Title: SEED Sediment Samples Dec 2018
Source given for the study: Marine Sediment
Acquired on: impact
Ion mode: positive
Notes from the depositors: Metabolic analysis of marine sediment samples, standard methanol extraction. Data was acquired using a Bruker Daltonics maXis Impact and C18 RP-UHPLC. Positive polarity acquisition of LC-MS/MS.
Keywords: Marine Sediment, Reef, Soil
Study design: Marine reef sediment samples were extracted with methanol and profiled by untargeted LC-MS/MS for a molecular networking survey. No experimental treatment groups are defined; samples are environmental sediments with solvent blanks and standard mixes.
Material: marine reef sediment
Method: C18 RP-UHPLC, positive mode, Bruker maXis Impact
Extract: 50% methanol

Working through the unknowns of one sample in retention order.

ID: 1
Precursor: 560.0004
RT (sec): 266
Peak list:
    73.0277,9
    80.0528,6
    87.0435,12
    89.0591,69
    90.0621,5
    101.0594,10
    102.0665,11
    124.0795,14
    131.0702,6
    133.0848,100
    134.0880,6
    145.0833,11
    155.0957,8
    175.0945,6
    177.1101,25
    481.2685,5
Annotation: Fragments with one fitting formula: 131.0702 C6H11O3+, 101.0594 C5H9O2+, 89.0591 C4H9O2+, 87.0435 C4H7O2+, 73.0277 C3H5O2+. Often a marker: 89.0591 (polyethylene glycol unit); isomers are possible.

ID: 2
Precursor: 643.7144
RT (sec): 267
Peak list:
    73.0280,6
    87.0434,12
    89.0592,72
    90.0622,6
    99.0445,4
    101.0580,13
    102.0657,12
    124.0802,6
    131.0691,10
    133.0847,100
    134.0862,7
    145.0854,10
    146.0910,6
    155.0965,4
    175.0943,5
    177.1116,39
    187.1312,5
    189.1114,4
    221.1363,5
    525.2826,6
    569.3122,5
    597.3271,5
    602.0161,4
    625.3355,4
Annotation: Fragments with one fitting formula: 145.0854 C7H13O3+, 102.0657 C3H8N3O+, 89.0592 C4H9O2+, 87.0434 C4H7O2+, 73.0280 C3H5O2+. Often a marker: 89.0592 (polyethylene glycol unit); isomers are possible.

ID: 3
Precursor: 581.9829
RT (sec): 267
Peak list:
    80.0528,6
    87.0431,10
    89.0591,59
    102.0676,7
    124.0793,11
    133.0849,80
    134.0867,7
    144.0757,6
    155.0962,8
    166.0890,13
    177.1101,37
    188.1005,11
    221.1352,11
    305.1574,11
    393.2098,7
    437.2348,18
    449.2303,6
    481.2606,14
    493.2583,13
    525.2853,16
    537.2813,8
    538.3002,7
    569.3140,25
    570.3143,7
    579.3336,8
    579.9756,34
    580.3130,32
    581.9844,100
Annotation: Fragments with one fitting formula: 144.0757 C5H10N3O2+, 89.0591 C4H9O2+, 87.0431 C4H7O2+. Often a marker: 89.0591 (polyethylene glycol unit); isomers are possible.
